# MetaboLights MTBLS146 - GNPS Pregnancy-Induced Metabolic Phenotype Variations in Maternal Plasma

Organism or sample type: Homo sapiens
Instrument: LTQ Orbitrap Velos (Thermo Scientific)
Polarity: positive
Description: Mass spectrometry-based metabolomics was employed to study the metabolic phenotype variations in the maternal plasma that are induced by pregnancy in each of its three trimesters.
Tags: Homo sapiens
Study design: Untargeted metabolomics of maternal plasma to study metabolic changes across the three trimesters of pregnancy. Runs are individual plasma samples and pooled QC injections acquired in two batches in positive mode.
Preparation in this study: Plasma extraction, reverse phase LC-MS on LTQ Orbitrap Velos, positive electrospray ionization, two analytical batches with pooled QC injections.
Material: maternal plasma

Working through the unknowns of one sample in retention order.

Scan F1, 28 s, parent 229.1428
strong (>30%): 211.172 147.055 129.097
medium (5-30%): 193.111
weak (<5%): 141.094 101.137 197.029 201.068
Best ion formula, uncertain: C12H21O4+. This scan alone may not settle the call. Some main peaks are unassigned, so the spectrum may be mixed.

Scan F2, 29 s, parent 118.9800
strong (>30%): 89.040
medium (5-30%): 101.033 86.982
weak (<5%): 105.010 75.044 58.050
Likely inorganic or metal-containing ion. This scan alone may not settle the call. Estimated probability 0.78.

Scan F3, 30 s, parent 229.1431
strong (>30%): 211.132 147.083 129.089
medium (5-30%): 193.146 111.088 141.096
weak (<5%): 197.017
Ion C12H21O4+, likely [M+H]+ of C12H20O4; structure open. This scan alone may not settle the call. Estimated probability 0.71.
Peak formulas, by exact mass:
  m/z 211.132 C12H19O3+ (loss of H2O)

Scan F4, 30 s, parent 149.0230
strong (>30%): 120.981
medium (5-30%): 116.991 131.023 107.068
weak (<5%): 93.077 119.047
Best ion formula, uncertain: C8H5O3+. This scan alone may not settle the call. Some main peaks are unassigned, so the spectrum may be mixed.

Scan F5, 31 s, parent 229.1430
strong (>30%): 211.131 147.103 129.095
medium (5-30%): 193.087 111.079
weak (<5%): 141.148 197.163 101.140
Best ion formula, uncertain: C12H21O4+. This scan alone may not settle the call.

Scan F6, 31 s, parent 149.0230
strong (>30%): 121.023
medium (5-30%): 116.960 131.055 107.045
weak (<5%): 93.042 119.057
Best ion formula, uncertain: C8H5O3+. This scan alone may not settle the call. Some main peaks are unassigned, so the spectrum may be mixed.

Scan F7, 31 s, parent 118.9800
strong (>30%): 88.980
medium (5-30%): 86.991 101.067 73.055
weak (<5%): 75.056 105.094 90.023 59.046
Likely inorganic or metal-containing ion. This scan alone may not settle the call. Estimated probability 0.78.

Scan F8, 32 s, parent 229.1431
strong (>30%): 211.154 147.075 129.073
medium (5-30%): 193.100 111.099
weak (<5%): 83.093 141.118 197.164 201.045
Best ion formula, uncertain: C12H21O4+. This scan alone may not settle the call. Some main peaks are unassigned, so the spectrum may be mixed.

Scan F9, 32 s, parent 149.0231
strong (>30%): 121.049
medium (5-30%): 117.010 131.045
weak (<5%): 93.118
Best ion formula, uncertain: C8H5O3+. This scan alone may not settle the call. Some main peaks are unassigned, so the spectrum may be mixed.

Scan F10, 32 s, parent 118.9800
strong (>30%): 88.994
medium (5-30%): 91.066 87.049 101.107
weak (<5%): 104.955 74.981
Likely inorganic or metal-containing ion. This scan alone may not settle the call. Estimated probability 0.78.

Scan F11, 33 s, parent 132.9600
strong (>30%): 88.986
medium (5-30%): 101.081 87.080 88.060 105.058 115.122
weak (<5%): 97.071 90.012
Likely inorganic or metal-containing ion. This scan alone may not settle the call. Estimated probability 0.78.

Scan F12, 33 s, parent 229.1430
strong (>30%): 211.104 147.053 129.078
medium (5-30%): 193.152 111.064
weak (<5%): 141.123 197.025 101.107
Composition C12H21O4+; not identified further. This scan alone may not settle the call. Some main peaks are unassigned, so the spectrum may be mixed.

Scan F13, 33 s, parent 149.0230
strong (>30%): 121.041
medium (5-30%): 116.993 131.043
Best ion formula, uncertain: C8H5O3+. This scan alone may not settle the call. Some main peaks are unassigned, so the spectrum may be mixed.

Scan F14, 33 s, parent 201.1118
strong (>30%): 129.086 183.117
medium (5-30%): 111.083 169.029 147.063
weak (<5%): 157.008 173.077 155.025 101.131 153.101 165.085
Best ion formula, uncertain: C10H17O4+. This scan alone may not settle the call. Some main peaks are unassigned, so the spectrum may be mixed.

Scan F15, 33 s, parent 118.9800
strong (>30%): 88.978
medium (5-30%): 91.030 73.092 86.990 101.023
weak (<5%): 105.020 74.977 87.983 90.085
Likely inorganic or metal-containing ion. This scan alone may not settle the call. Estimated probability 0.78.

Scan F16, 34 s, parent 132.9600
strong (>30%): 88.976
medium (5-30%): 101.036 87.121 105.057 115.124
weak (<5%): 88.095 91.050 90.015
Likely inorganic or metal-containing ion. This scan alone may not settle the call. Estimated probability 0.78.

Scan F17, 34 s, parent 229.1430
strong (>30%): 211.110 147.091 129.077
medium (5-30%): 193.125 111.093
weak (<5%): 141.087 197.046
Composition C12H21O4+; not identified further. This scan alone may not settle the call. Some main peaks are unassigned, so the spectrum may be mixed.

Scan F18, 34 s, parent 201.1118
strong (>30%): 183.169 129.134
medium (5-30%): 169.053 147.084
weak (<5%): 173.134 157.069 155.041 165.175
Best ion formula, uncertain: C10H17O4+. This scan alone may not settle the call. Some main peaks are unassigned, so the spectrum may be mixed.

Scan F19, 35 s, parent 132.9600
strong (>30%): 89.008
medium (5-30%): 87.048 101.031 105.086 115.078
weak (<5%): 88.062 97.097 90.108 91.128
Likely inorganic or metal-containing ion. This scan alone may not settle the call. Estimated probability 0.78.

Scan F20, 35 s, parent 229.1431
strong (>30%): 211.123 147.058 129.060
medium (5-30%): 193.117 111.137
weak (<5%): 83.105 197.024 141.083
Composition C12H21O4+; not identified further. This scan alone may not settle the call. Some main peaks are unassigned, so the spectrum may be mixed.

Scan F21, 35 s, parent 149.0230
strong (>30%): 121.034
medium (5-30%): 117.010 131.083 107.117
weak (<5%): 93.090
Best ion formula, uncertain: C8H5O3+. This scan alone may not settle the call. Some main peaks are unassigned, so the spectrum may be mixed.

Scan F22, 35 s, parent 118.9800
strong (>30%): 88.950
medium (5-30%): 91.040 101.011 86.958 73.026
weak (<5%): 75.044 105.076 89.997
Likely inorganic or metal-containing ion. This scan alone may not settle the call. Estimated probability 0.78.

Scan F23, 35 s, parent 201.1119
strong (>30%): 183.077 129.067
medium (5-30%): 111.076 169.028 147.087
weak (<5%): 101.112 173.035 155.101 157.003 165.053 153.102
Best ion formula, uncertain: C10H17O4+. This scan alone may not settle the call. Some main peaks are unassigned, so the spectrum may be mixed.

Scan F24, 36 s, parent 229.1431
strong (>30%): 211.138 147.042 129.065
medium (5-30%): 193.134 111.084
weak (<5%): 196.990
Best ion formula, uncertain: C12H21O4+. This scan alone may not settle the call. Some main peaks are unassigned, so the spectrum may be mixed.

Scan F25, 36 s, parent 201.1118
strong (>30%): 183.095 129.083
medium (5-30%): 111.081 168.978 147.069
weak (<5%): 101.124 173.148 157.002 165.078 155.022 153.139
Best ion formula, uncertain: C10H17O4+. This scan alone may not settle the call. Some main peaks are unassigned, so the spectrum may be mixed.
